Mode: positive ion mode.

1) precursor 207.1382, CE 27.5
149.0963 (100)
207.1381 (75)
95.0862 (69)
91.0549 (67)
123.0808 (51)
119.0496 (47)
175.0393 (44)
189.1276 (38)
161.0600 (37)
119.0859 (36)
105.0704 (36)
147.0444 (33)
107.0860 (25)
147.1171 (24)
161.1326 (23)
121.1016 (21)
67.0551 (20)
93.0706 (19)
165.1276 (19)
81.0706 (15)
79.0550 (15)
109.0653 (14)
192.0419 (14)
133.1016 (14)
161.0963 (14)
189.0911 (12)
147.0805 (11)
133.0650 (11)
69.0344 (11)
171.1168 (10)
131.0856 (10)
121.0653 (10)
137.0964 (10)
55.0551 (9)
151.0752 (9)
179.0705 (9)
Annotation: Ion C13H19O2+, likely [M+H]+ of C13H18O2; structure open. Estimated probability 0.77.
Peak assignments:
55.0551: C4H7+ (C9H12O2 lost)
67.0551: C5H7+ (C8H12O2 lost)
69.0344: C4H5O+ (C9H14O lost)
79.0550: C6H7+ (C7H12O2 lost)
81.0706: C6H9+ (C7H10O2 lost)
91.0549: C7H7+ (C6H12O2 lost)
93.0706: C7H9+ (C6H10O2 lost)
95.0862: C7H11+ (C6H8O2 lost)
105.0704: C8H9+ (C5H10O2 lost)
107.0860: C8H11+ (C5H8O2 lost)
109.0653: C7H9O+ (C6H10O lost)
119.0496: C8H7O+ (C5H12O lost)
119.0859: C9H11+ (C4H8O2 lost)
121.0653: C8H9O+ (C5H10O lost)
121.1016: C9H13+ (C4H6O2 lost)
123.0808: C8H11O+ (C5H8O lost)
131.0856: C10H11+ (C3H8O2 lost)
133.0650: C9H9O+ (C4H10O lost)
133.1016: C10H13+ (C3H6O2 lost)
137.0964: C9H13O+ (C4H6O lost)
147.0805: C10H11O+ (C3H8O lost)
147.1171: C11H15+ (C2H4O2 lost)
149.0963: C10H13O+ (C3H6O lost)
151.0752: C9H11O2+ (C4H8 lost)
161.0963: C11H13O+ (C2H6O lost)
161.1326: C12H17+ (CH2O2 lost)
165.1276: C11H17O+ (C2H2O lost)
171.1168: C13H15+ (2 H2O lost)
189.1276: C13H17O+ (H2O lost)
207.1381: precursor
Chance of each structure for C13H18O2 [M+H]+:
4-Oxo-b-ionone, CC(=O)C=CC1=C(C)C(=O)CCC1(C)C: 6%
3,5,5-trimethyl-4-[(E)-3-oxobut-1-enyl]cyclohex-3-en-1-one, CC(=O)C=CC1=C(C)CC(=O)CC1(C)C: 4%
not listed: 90%

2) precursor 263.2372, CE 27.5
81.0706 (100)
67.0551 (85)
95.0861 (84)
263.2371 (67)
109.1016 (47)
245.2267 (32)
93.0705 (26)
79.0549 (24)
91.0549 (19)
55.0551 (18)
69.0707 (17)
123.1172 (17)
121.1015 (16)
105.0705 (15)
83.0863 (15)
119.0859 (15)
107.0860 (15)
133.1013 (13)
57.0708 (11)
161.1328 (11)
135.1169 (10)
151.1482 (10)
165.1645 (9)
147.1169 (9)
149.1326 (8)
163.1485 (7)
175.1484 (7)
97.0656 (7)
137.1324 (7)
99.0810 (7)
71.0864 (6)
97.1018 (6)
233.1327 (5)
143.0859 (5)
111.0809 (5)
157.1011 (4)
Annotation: Composition C18H31O+; not identified further. Estimated probability 1.00.
Peak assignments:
55.0551: C4H7+
57.0708: C4H9+
67.0551: C5H7+ (C13H24O lost)
69.0707: C5H9+ (C13H22O lost)
71.0864: C5H11+ (C13H20O lost)
79.0549: C6H7+ (C12H24O lost)
81.0706: C6H9+ (C12H22O lost)
83.0863: C6H11+ (C12H20O lost)
91.0549: C7H7+ (C11H24O lost)
93.0705: C7H9+ (C11H22O lost)
95.0861: C7H11+ (C11H20O lost)
97.0656: C6H9O+ (C12H22 lost)
97.1018: C7H13+ (C11H18O lost)
99.0810: C6H11O+ (C12H20 lost)
105.0705: C8H9+ (C10H22O lost)
107.0860: C8H11+ (C10H20O lost)
109.1016: C8H13+ (C10H18O lost)
111.0809: C7H11O+ (C11H20 lost)
119.0859: C9H11+ (C9H20O lost)
121.1015: C9H13+ (C9H18O lost)
123.1172: C9H15+ (C9H16O lost)
133.1013: C10H13+ (C8H18O lost)
135.1169: C10H15+ (C8H16O lost)
137.1324: C10H17+ (C8H14O lost)
147.1169: C11H15+ (C7H16O lost)
149.1326: C11H17+ (C7H14O lost)
151.1482: C11H19+ (C7H12O lost)
161.1328: C12H17+ (C6H14O lost)
163.1485: C12H19+ (C6H12O lost)
165.1645: C12H21+ (C6H10O lost)
175.1484: C13H19+ (C5H12O lost)
245.2267: C18H29+ (H2O lost)
263.2371: precursor

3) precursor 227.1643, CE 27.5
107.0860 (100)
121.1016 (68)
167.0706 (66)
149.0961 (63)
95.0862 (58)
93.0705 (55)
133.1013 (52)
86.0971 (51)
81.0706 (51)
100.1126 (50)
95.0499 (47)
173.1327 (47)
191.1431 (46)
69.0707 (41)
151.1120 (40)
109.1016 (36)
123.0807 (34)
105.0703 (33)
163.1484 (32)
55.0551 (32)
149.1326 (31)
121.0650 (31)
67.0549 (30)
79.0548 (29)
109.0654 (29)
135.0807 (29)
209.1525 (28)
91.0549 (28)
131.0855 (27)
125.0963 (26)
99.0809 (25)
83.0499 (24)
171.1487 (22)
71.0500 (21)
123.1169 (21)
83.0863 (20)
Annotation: Precursor loses 2 H2O to 191.1431, 3 H2O to 173.1327, CH2O2 + H2O to 163.1484. By mass alone: 163.1484 C12H19+, 151.1120 C10H15O+, 149.1326 C11H17+, 125.0963 C8H13O+, 123.1169 C9H15+, 123.0807 C8H11O+, 121.1016 C9H13+, 109.1016 C8H13+, 109.0654 C7H9O+, 107.0860 C8H11+, 99.0809 C6H11O+, 93.0705 C7H9+, 79.0548 C6H7+.

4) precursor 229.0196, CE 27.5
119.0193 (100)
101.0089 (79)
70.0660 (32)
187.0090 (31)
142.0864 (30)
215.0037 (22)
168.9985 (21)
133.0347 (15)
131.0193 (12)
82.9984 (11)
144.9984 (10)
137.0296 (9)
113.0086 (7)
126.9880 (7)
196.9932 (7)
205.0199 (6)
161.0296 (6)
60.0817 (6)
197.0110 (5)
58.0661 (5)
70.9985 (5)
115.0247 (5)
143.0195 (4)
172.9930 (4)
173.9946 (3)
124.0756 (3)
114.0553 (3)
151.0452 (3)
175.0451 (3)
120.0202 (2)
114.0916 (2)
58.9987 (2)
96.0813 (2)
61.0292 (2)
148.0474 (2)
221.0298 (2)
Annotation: Precursor loses C2H2O to 187.0090, C2H4O2 to 168.9985.

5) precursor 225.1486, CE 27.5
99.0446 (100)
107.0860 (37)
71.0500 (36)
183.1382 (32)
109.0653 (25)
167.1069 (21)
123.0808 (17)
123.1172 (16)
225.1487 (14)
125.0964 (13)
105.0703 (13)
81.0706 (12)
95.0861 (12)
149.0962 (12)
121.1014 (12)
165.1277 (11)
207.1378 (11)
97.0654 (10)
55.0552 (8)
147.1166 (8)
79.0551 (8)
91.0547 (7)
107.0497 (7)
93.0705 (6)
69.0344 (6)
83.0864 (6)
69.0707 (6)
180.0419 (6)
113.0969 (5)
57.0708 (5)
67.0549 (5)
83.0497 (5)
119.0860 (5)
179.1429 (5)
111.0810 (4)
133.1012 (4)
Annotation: Ion C13H21O3+, likely [M+H]+ of C13H20O3; structure open. Estimated probability 0.83.
Peak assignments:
55.0552: C4H7+ (C9H14O3 lost)
57.0708: C4H9+ (C9H12O3 lost)
67.0549: C5H7+ (C8H14O3 lost)
69.0344: C4H5O+ (C9H16O2 lost)
69.0707: C5H9+ (C8H12O3 lost)
71.0500: C4H7O+ (C9H14O2 lost)
79.0551: C6H7+ (C7H14O3 lost)
81.0706: C6H9+ (C7H12O3 lost)
83.0497: C5H7O+ (C8H14O2 lost)
83.0864: C6H11+ (C7H10O3 lost)
91.0547: C7H7+ (C6H14O3 lost)
93.0705: C7H9+ (C6H12O3 lost)
95.0861: C7H11+ (C6H10O3 lost)
97.0654: C6H9O+ (C7H12O2 lost)
99.0446: C5H7O2+ (C8H14O lost)
105.0703: C8H9+ (C5H12O3 lost)
107.0497: C7H7O+ (C6H14O2 lost)
107.0860: C8H11+ (C5H10O3 lost)
109.0653: C7H9O+ (C6H12O2 lost)
111.0810: C7H11O+ (C6H10O2 lost)
113.0969: C7H13O+ (C6H8O2 lost)
119.0860: C9H11+ (C4H10O3 lost)
121.1014: C9H13+ (C4H8O3 lost)
123.0808: C8H11O+ (C5H10O2 lost)
123.1172: C9H15+ (C4H6O3 lost)
125.0964: C8H13O+ (C5H8O2 lost)
133.1012: C10H13+ (C3H8O3 lost)
147.1166: C11H15+ (C2H6O3 lost)
149.0962: C10H13O+ (C3H8O2 lost)
165.1277: C11H17O+ (C2H4O2 lost)
167.1069: C10H15O2+ (C3H6O lost)
179.1429: C12H19O+ (CH2O2 lost)
183.1382: C11H19O2+ (C2H2O lost)
207.1378: C13H19O2+ (H2O lost)
225.1487: precursor

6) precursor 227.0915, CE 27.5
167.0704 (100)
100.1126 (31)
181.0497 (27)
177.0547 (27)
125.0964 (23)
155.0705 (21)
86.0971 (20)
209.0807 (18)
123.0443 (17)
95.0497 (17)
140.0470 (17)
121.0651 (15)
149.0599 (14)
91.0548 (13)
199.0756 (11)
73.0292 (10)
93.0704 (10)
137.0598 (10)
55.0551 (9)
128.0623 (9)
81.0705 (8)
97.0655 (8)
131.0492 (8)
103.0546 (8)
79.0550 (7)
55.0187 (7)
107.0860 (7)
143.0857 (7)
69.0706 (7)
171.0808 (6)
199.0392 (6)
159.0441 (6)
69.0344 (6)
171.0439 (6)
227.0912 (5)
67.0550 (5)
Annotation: Precursor loses H2O to 209.0807, C2H6O to 181.0497, C2H4O2 to 167.0704, C5H8O4 to 95.0497. By mass alone: 155.0705 C8H11O3+, 125.0964 C8H13O+, 123.0443 C7H7O2+, 121.0651 C8H9O+, 107.0860 C8H11+, 103.0546 C8H7+, 97.0655 C6H9O+, 95.0497 C6H7O+, 93.0704 C7H9+, 91.0548 C7H7+, 81.0705 C6H9+.

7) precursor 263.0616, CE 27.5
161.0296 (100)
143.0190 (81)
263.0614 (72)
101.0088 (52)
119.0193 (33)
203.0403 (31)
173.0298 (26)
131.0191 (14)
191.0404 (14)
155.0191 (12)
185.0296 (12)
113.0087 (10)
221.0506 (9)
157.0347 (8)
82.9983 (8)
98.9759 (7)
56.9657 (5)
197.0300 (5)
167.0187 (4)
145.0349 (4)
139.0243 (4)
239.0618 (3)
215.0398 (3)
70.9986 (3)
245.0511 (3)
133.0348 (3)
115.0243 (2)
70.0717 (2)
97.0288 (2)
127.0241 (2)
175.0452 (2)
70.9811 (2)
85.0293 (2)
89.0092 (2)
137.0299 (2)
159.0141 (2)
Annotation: Precursor loses C2H4O2 to 203.0403, C5H8O4 to 131.0191, C6H10O5 to 101.0088.

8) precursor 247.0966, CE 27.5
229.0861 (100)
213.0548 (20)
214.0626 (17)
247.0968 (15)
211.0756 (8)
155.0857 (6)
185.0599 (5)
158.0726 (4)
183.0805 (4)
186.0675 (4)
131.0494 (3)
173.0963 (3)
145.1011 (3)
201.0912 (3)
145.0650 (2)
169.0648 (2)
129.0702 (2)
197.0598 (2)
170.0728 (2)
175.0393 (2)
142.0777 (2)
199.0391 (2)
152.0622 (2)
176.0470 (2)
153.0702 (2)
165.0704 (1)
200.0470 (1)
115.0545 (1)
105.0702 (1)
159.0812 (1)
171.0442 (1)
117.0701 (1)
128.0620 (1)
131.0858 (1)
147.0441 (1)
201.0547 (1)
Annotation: Tentatively Marmesin, CC(C)(O)C1Cc2cc3ccc(=O)oc3cc2O1 (C14H14O4, [M+H]+). Estimated probability 0.63.
Peak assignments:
155.0857: C12H11+ (C2H4O4 lost)
185.0599: C12H9O2+ (C2H6O2 lost)
211.0756: C14H11O2+ (2 H2O lost)
213.0548: C13H9O3+ (CH6O lost)
214.0626: C13H10O3+•
229.0861: C14H13O3+ (H2O lost)
247.0968: precursor
Chance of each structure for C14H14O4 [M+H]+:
Marmesin, CC(C)(O)C1Cc2cc3ccc(=O)oc3cc2O1: 63%
Aegelinol, CC1(C)Oc2cc3oc(=O)ccc3cc2CC1O: 9%
CC(C)(O)C1COc2cc3oc(=O)ccc3cc21: 3%
not listed: 25%

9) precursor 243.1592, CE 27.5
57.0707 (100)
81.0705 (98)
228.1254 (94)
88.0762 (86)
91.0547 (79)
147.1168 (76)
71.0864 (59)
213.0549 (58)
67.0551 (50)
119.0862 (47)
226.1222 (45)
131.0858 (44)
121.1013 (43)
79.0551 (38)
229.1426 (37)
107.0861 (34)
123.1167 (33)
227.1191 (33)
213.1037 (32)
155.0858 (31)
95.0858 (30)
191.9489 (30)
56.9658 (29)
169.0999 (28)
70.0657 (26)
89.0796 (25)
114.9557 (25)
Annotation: By mass alone: 123.1167 C9H15+, 121.1013 C9H13+, 107.0861 C8H11+, 95.0858 C7H11+, 81.0705 C6H9+, 70.0657 C4H8N+. Possible markers: 70.0657 (proline immonium).

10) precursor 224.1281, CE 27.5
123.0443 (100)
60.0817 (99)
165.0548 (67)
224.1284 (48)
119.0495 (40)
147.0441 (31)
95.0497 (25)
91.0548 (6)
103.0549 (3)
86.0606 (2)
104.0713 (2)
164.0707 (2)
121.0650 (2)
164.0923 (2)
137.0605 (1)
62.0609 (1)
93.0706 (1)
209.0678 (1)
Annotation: [M]+ of C12H18NO3, probably tyrosine betaine, C[N+](C)(C)C(Cc1ccc(O)cc1)C(=O)O. Estimated probability 0.75.
Peak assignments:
60.0817: C3H10N+ protonated trimethylamine
91.0548: C7H7+ benzyl/tropylium
95.0497: C6H7O+ from *c1ccc(O)cc1
119.0495: C8H7O+ (C4H11NO2 lost)
123.0443: C7H7O2+ (C5H11NO lost)
147.0441: C9H7O2+ (C3H11NO lost)
165.0548: C9H9O3+ from *C(Cc1ccc(O)cc1)C(=O)O
224.1284: precursor
Chance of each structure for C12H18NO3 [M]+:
tyrosine betaine, C[N+](C)(C)C(Cc1ccc(O)cc1)C(=O)O: 75%
not listed: 25%

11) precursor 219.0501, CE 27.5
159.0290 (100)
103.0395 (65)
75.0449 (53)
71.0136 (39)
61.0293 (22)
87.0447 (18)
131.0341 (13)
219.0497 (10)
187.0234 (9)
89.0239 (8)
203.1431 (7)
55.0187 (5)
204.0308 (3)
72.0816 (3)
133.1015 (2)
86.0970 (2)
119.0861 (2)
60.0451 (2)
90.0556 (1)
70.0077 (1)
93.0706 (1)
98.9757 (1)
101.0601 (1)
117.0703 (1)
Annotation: Ion C8H11O7+, likely [M+H]+ of C8H10O7; structure open. Estimated probability 0.75.
Peak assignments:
55.0187: C3H3O+ (C5H8O6 lost)
61.0293: C2H5O2+ (C6H6O5 lost)
71.0136: C3H3O2+ (C5H8O5 lost)
75.0449: C3H7O2+ (C5H4O5 lost)
87.0447: C4H7O2+ (C4H4O5 lost)
89.0239: C3H5O3+ (C5H6O4 lost)
103.0395: C4H7O3+ (C4H4O4 lost)
131.0341: C5H7O4+ (C3H4O3 lost)
159.0290: C6H7O5+ (C2H4O2 lost)
187.0234: C7H7O6+ (CH4O lost)
219.0497: precursor

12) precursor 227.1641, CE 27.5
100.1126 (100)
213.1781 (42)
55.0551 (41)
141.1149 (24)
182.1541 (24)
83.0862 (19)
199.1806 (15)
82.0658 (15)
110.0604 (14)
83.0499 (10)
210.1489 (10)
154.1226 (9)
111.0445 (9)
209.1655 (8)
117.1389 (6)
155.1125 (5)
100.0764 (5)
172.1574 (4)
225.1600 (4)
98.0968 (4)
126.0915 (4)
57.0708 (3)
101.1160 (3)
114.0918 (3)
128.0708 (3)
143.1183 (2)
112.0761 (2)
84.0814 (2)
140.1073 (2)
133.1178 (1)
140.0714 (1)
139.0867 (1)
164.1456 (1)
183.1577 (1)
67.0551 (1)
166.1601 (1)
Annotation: Ion formula probably C13H23O3+. Much of the strong signal is not assigned to this ion.

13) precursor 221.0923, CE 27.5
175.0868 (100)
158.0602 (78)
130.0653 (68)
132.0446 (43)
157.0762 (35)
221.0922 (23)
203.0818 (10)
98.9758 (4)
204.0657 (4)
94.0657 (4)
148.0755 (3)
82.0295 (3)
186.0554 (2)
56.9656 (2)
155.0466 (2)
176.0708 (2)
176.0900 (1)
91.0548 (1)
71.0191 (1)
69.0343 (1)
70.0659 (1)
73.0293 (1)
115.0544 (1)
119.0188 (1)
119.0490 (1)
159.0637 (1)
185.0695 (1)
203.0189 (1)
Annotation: Tentatively Oxindolylalanine, NC(CC1C(=O)Nc2ccccc21)C(=O)O (C11H12N2O3, [M+H]+). Class: Indoles and derivatives. Estimated probability 0.64.
Peak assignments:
130.0653: C9H8N+ (C2H5NO3 lost)
132.0446: C8H6NO+ (C3H7NO2 lost)
157.0762: C10H9N2+ (CH2O2 + H2O lost)
158.0602: C10H8NO+ (CH5NO2 lost)
175.0868: C10H11N2O+ (CH2O2 lost)
203.0818: C11H11N2O2+ (H2O lost)
204.0657: C11H10NO3+ (NH3 lost)
221.0922: precursor
Chance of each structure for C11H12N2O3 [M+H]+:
Oxindolylalanine, NC(CC1C(=O)Nc2ccccc21)C(=O)O: 64%
O=C(O)C1CC2c3ccccc3NOC2N1: 4%
2-(3-amino-2-oxo-3,4-dihydro-1H-quinolin-4-yl)acetic acid, NC1C(=O)Nc2ccccc2C1CC(=O)O: 4%
O=C(O)C1CC2(O)c3ccccc3NC2N1: 3%
not listed: 25%

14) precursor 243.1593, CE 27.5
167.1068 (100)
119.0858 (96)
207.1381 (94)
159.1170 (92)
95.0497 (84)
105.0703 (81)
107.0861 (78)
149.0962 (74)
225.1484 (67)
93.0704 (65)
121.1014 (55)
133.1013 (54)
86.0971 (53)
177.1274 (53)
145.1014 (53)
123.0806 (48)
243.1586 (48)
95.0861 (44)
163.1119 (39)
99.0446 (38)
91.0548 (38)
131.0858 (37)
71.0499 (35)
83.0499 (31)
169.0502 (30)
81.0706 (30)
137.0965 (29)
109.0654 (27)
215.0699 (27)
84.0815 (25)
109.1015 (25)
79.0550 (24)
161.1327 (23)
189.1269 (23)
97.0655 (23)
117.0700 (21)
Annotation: Precursor loses H2O to 225.1484, 2 H2O to 207.1381, 3 H2O to 189.1269. By mass alone: 137.0965 C9H13O+, 123.0806 C8H11O+, 121.1014 C9H13+, 109.1015 C8H13+, 109.0654 C7H9O+, 107.0861 C8H11+, 99.0446 C5H7O2+, 95.0861 C7H11+, 95.0497 C6H7O+, 93.0704 C7H9+, 86.0971 C5H12N+. Possible markers: 86.0971 (leucine or isoleucine immonium).

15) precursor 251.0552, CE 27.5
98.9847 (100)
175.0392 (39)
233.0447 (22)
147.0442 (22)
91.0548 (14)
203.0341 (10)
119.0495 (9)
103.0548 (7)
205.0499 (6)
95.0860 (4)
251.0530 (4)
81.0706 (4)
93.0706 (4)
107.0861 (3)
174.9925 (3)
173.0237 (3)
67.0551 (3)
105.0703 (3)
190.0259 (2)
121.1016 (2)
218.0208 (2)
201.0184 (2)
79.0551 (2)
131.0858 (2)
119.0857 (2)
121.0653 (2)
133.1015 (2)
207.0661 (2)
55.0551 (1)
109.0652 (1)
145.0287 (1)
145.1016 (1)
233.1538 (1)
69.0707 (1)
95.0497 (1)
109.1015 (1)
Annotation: Ion C12H11O6+, likely [M+H]+ of C12H10O6; structure open. Estimated probability 0.77.
Peak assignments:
91.0548: C7H7+ (C5H4O6 lost)
103.0548: C8H7+ (C4H4O6 lost)
119.0495: C8H7O+ (C4H4O5 lost)
147.0442: C9H7O2+ (C3H4O4 lost)
175.0392: C10H7O3+ (C2H4O3 lost)
203.0341: C11H7O4+ (CH4O2 lost)
205.0499: C11H9O4+ (CH2O2 lost)
233.0447: C12H9O5+ (H2O lost)
251.0530: precursor

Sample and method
Species named by the depositors: Ficus carica
Acquired on: Q Exactive
Project: Reference metabolome of Ficus carica, several tissues, redundant spectra removed
